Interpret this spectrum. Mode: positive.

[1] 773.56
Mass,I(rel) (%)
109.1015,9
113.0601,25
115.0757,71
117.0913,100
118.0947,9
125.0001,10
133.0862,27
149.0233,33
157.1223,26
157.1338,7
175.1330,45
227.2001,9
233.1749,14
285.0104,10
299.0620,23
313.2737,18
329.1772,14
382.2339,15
Fragments with one fitting formula: 117.0913 C6H13O2+, 115.0757 C6H11O2+, 113.0601 C6H9O2+. Elutes at 34.7 min.

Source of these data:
Source: Theonella swinhoei
Mass spectrometer: Q Exactive
Run details: strain: yellow chemotype; material: whole sponge
Dataset: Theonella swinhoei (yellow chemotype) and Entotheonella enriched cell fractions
